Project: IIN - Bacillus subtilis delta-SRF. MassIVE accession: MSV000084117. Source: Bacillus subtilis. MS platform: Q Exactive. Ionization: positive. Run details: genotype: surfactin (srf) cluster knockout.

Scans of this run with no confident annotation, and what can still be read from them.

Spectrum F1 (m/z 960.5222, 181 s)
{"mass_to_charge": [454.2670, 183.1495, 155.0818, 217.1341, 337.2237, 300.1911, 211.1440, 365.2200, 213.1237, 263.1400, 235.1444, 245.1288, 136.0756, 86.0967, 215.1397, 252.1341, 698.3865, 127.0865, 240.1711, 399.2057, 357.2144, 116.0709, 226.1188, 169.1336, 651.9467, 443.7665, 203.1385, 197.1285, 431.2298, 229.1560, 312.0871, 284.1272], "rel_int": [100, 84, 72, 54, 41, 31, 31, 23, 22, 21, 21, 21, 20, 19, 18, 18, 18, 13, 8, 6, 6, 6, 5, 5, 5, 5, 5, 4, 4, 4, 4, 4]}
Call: C49H70N9O11+; most likely C49H69N9O11 as [M+H]+. No structure assigned. Confidence 0.82.
Assigned peaks: 263.1400: C14H19N2O3+; 252.1341: C12H18N3O3+; 245.1288: C14H17N2O2+; 240.1711: C12H22N3O2+; 235.1444: C13H19N2O2+; 226.1188: C10H16N3O3+; 217.1341: C13H17N2O+; 215.1397: C10H19N2O3+; 213.1237: C10H17N2O3+; 211.1440: C11H19N2O2+; 203.1385: C9H19N2O3+; 197.1285: C10H17N2O2+; 183.1495: C10H19N2O+; 169.1336: C9H17N2O+; 155.0818: C7H11N2O2+; 136.0756: C8H10NO+; 127.0865: C6H11N2O+; 116.0709: C5H10NO2+; 86.0967: C5H12N+

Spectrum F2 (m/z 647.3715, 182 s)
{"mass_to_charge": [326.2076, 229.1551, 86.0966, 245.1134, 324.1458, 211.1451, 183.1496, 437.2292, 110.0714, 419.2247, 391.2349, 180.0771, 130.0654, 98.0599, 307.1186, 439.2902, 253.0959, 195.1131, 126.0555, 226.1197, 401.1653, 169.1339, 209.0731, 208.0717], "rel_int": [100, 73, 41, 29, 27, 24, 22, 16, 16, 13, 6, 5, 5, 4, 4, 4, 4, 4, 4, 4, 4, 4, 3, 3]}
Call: Small ions: 110.0714 C5H8N3+, 86.0966 C5H12N+. Possible markers: 110.0714 (histidine immonium), 86.0966 (leucine or isoleucine immonium).

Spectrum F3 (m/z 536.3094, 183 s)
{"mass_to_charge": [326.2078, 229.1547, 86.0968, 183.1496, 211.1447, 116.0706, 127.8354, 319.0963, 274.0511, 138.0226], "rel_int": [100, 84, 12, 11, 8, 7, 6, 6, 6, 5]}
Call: Ion formula probably C26H42N5O7+. Confidence 0.68.
Assigned peaks: 326.2078: C16H28N3O4+; 229.1547: C11H21N2O3+; 211.1447: C11H19N2O2+; 183.1496: C10H19N2O+; 116.0706: C5H10NO2+; 86.0968: C5H12N+

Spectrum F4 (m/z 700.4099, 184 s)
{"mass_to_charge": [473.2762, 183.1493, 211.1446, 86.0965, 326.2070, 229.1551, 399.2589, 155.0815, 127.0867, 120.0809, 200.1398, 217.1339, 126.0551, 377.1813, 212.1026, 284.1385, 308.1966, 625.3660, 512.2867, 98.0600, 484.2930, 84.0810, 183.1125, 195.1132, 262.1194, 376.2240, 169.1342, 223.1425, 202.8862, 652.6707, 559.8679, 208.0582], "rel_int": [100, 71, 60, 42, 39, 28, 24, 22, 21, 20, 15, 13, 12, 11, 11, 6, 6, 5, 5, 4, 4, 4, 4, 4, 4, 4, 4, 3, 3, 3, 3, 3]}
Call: Small ions: 127.0867 C6H11N2O+, 126.0551 C6H8NO2+, 120.0809 C8H10N+, 86.0965 C5H12N+. Possible markers: 120.0809 (phenylalanine immonium), 86.0965 (leucine or isoleucine immonium).

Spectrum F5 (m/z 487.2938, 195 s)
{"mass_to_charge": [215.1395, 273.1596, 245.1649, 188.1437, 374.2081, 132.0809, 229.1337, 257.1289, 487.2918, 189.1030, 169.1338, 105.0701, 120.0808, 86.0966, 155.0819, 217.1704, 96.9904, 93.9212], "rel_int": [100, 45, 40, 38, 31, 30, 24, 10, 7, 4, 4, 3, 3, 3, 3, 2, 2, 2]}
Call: C26H39N4O5+; most likely C26H38N4O5 as [M+H]+. No structure assigned. Confidence 0.78.
Assigned peaks: 487.2918: precursor; 374.2081: C20H28N3O4+ (loss of C6H11NO); 273.1596: C16H21N2O2+; 257.1289: C15H17N2O2+; 245.1649: C15H21N2O+; 229.1337: C14H17N2O+; 215.1395: C10H19N2O3+; 188.1437: C13H18N+; 132.0809: C9H10N+

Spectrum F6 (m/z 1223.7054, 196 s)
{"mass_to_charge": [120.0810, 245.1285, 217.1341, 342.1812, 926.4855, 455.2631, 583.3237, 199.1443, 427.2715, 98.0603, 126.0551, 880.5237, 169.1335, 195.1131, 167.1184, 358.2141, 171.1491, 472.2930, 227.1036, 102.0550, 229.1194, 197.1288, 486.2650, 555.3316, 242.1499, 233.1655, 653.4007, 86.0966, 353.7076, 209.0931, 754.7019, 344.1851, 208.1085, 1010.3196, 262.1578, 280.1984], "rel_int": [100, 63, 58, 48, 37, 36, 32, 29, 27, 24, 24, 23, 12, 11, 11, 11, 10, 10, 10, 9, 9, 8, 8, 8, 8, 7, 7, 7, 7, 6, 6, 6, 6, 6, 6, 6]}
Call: Ion formula probably C60H95N12O15+. Confidence 0.55.
Assigned peaks: 358.2141: C20H28N3O3+; 342.1812: C19H24N3O3+; 245.1285: C14H17N2O2+; 242.1499: C11H20N3O3+; 233.1655: C14H21N2O+; 217.1341: C13H17N2O+; 209.0931: C10H13N2O3+; 208.1085: C10H14N3O2+; 199.1443: C10H19N2O2+; 197.1288: C10H17N2O2+; 195.1131: C10H15N2O2+; 171.1491: C9H19N2O+; 169.1335: C9H17N2O+; 167.1184: C9H15N2O+; 126.0551: C6H8NO2+; 120.0810: C8H10N+; 102.0550: C4H8NO2+; 98.0603: C5H8NO+; 86.0966: C5H12N+

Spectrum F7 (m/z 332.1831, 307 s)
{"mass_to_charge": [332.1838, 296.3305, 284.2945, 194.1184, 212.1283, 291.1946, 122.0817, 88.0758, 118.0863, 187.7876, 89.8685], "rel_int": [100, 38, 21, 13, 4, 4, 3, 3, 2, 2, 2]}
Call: Small ions: 122.0817 C4H12NO3+, 118.0863 C5H12NO2+, 88.0758 C4H10NO+.

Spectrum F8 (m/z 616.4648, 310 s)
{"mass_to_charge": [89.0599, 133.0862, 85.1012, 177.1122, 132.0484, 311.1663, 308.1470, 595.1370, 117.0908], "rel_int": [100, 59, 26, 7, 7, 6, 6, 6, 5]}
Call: Tentatively CCCCCCCCCCOCCOCCOCCOCCOCCOCCOCCOCCOCCOCCO or a related isomer (C30H62O11, [M+NH4]+). Likely class: Organooxygen compounds. Confidence 0.61.
Structure candidates for C30H62O11 [M+NH4]+, most likely first: CCCCCCCCCCOCCOCCOCCOCCOCCOCCOCCOCCOCCOCCO, p=61%; not listed, p=39%
Assigned peaks: 177.1122: C8H17O4+; 133.0862: C6H13O3+; 117.0908: C6H13O2+; 89.0599: C4H9O2+; 85.1012: C6H13+

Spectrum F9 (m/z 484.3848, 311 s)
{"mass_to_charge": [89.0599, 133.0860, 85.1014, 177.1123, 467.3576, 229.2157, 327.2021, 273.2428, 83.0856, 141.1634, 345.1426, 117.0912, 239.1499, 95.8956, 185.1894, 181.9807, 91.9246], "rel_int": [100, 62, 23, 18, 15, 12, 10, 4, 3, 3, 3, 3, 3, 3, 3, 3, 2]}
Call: Tentatively CCCCCCCCCCOCCOCCOCCOCCOCCOCCOCCO or a related isomer (C24H50O8, [M+NH4]+). Confidence 0.65.
Structure candidates for C24H50O8 [M+NH4]+, most likely first: CCCCCCCCCCOCCOCCOCCOCCOCCOCCOCCO, p=65%; not listed, p=35%
Assigned peaks: 467.3576: C24H51O8+ (loss of NH3); 327.2021: C14H31O8+ (loss of C10H23N); 229.2157: C14H29O2+; 177.1123: C8H17O4+; 133.0860: C6H13O3+; 89.0599: C4H9O2+; 85.1014: C6H13+

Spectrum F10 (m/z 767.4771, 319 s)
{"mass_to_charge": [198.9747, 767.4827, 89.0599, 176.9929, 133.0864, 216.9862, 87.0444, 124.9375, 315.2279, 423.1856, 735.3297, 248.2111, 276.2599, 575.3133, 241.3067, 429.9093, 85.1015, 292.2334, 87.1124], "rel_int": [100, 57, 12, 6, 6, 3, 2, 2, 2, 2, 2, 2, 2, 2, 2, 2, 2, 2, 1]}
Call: Small ions: 133.0864 C6H13O3+, 89.0599 C4H9O2+.

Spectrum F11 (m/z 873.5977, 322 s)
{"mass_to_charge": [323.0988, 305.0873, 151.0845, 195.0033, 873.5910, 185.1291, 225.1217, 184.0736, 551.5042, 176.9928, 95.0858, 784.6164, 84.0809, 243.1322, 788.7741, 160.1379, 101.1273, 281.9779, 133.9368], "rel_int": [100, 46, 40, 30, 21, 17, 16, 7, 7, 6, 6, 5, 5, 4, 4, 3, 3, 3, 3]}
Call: C44H87N2NaO11P+; most likely C44H87N2O11P as [M+Na]+. No structure assigned. Likely class: Glycerophospholipids. Confidence 0.89.
Structure candidates for C44H87N2O11P [M+Na]+, most likely first: CCCCCCCCCCCCCCCC(=O)OCC(COP(=O)(O)OCC(O)COC(=O)C(N)CCCCN)OC(=O)CCCCCCCCCCCCCCC, p=48%; CCC(C)CCCCCCCCCCCCC(=O)OCC(COP(=O)(O)OCC(O)COC(=O)C(N)CCCCN)OC(=O)CCCCCCCCCCC(C)CC, p=18%; CCCCCCCCCCCCCCCCC(=O)OCC(COP(=O)(O)OCC(O)COC(=O)C(N)CCCCN)OC(=O)CCCCCCCCCCCCCC, p=9%; not listed, p=25%
Assigned peaks: 873.5910: precursor; 243.1322: C9H20N2NaO4+; 225.1217: C9H18N2NaO3+; 185.1291: C9H17N2O2+; 176.9928: C3H7NaO5P+; 151.0845: C6H12N2NaO+; 95.0858: C7H11+; 84.0809: C5H10N+

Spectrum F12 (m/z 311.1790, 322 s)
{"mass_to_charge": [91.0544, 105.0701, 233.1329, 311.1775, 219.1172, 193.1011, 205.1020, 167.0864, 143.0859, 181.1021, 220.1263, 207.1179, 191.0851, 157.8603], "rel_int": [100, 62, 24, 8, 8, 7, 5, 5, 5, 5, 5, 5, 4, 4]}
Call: Precursor loses C6H6 to 233.1329. Formula candidates: C24H23+ (score 0.68, explains 91%); C16H27N2O2S+ (score 0.31, explains 81%). Assuming C24H23+: main product ions: 233.1329 C18H17+, 219.1172 C17H15+, 207.1179 C16H15+, 205.1020 C16H13+, 193.1011 C15H13+, 191.0851 C15H11+, 181.1021 C14H13+, 167.0864 C13H11+, 143.0859 C11H11+, 105.0701 C8H9+, 91.0544 C7H7+.

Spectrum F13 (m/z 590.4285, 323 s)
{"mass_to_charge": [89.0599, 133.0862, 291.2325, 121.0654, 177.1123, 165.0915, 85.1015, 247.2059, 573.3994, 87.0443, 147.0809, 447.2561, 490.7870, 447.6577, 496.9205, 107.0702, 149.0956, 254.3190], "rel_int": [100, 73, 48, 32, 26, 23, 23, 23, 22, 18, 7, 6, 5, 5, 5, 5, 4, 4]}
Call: Tentatively CCCCCCCCCc1ccc(OCCOCCOCCOCCOCCOCCOCCOCCO)cc1 or a related isomer (C31H56O9, [M+NH4]+). Likely class: Phenol ethers. Confidence 0.52.
Structure candidates for C31H56O9 [M+NH4]+, most likely first: CCCCCCCCCc1ccc(OCCOCCOCCOCCOCCOCCOCCOCCO)cc1, p=30%; CCCCCCC(C)(C)c1ccc(OCCOCCOCCOCCOCCOCCOCCOCCO)cc1, p=20%; not listed, p=50%
Assigned peaks: 573.3994: C31H57O9+ (loss of NH3); 291.2325: C19H31O2+; 247.2059: C17H27O+; 165.0915: C10H13O2+; 149.0956: C10H13O+; 147.0809: C10H11O+; 121.0654: C8H9O+; 107.0702: C4H11O3+; 87.0443: C4H7O2+; 85.1015: C6H13+

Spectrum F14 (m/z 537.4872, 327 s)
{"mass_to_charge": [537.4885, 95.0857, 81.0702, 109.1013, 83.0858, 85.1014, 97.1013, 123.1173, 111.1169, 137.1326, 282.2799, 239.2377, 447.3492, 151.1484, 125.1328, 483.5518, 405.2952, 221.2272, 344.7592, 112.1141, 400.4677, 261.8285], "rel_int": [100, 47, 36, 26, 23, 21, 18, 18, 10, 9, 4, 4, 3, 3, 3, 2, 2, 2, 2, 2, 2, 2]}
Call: Formula candidates: C34H65O4+ (score 0.71, explains 82%). Assuming C34H65O4+: assigned ions: 239.2377 C16H31O+, 221.2272 C16H29+, 151.1484 C11H19+, 137.1326 C10H17+, 125.1328 C9H17+, 123.1173 C9H15+, 111.1169 C8H15+, 109.1013 C8H13+, 97.1013 C7H13+, 95.0857 C7H11+, 85.1014 C6H13+, 83.0858 C6H11+, 81.0702 C6H9+.

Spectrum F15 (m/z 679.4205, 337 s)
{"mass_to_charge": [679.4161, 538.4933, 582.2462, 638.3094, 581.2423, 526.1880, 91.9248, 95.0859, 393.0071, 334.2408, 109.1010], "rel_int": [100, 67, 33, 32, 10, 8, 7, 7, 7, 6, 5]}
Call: Small ions: 109.1010 C8H13+, 95.0859 C7H11+.
